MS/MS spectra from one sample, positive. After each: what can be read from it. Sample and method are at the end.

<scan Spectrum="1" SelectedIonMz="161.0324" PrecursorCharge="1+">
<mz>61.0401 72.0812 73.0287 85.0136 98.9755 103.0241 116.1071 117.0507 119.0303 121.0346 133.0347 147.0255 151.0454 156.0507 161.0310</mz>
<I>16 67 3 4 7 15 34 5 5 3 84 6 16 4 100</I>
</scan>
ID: Best ion formula, uncertain: C6H6N2NaO2+. Another ion of the same compound would help confirm this. Retention 0.3 min.

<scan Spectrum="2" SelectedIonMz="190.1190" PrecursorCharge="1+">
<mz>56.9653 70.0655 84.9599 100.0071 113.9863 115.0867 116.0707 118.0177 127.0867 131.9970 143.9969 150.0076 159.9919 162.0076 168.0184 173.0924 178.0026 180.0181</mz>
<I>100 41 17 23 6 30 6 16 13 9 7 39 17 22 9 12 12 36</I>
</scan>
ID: C7H16N3O3+; most likely C7H15N3O3 as [M+H]+. No structure assigned. Much of the strong signal is not assigned to this ion. Retention 0.2 min.

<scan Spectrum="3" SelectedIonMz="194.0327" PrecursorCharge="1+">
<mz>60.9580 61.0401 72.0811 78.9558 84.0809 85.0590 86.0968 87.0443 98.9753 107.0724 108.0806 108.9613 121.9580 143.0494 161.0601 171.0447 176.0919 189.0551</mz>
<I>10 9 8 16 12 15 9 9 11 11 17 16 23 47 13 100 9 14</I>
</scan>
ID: The ion is C6H9KN3O2+. Another ion of the same compound would help confirm this. Retention 0.3 min.

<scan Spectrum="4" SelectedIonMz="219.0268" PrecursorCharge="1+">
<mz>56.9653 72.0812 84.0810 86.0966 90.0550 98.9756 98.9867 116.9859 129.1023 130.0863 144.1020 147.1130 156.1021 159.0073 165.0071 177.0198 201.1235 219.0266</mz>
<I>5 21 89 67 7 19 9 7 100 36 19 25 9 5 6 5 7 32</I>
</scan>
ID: Fragments with one fitting formula: 90.0550 C3H8NO2+. Retention 0.3 min.

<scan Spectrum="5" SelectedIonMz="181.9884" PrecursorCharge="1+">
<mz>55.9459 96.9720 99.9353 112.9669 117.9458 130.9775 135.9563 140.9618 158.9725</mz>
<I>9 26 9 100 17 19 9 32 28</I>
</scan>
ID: Likely inorganic or metal-containing ion. Confidence 0.80. Retention 0.2 min.

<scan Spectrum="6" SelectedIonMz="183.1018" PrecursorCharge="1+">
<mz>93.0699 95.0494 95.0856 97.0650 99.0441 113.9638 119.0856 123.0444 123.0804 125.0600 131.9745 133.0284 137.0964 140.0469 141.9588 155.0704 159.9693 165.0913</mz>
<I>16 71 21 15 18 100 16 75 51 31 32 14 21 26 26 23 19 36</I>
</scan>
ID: C10H15O3+; most likely C10H14O3 as [M+H]+. No structure assigned. Confidence 0.81. Retention 0.0 min.
Annotated peaks: 93.0699 C7H9+ loss of C3H6O3; 95.0494 C6H7O+ loss of C4H8O2; 95.0856 C7H11+ loss of C3H4O3; 97.0650 C6H9O+ loss of C4H6O2; 99.0441 C5H7O2+ loss of C5H8O; 119.0856 C9H11+ loss of CH2O2 + H2O; 123.0444 C7H7O2+ loss of C3H8O; 123.0804 C8H11O+ loss of C2H4O2; 125.0600 C7H9O2+ loss of C3H6O; 137.0964 C9H13O+ loss of CH2O2; 140.0469 C7H8O3+•; 155.0704 C8H11O3+ loss of C2H4; 165.0913 C10H13O2+ loss of H2O

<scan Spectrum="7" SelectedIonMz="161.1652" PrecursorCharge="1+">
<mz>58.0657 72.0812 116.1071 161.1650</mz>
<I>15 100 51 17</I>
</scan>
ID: [M+H]+ of C8H20N2O; best candidate, uncertain: 2-[2-(dimethylamino)ethoxy]-N,N-dimethylethanamine, CN(C)CCOCCN(C)C. Confidence 0.66. Retention 0.2 min.
Annotated peaks: 58.0657 C3H8N+ loss of C5H13NO; 72.0812 C4H10N+ loss of C4H11NO; 116.1071 C6H14NO+ loss of C2H7N; 161.1650 precursor
Structure candidates for C8H20N2O [M+H]+, most likely first: 2-[2-(dimethylamino)ethoxy]-N,N-dimethylethanamine, CN(C)CCOCCN(C)C (66%); other (34%)

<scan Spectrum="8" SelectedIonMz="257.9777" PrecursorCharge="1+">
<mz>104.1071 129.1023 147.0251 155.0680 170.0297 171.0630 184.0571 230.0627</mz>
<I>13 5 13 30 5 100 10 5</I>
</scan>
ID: Likely inorganic or metal-containing ion. This scan alone may not settle the call. Confidence 0.78. Retention 0.2 min.

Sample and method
Organism or sample type: Homo sapiens
Instrument: Q Exactive
Material: skin swab
Title: Pharm vs Control Skin study
MassIVE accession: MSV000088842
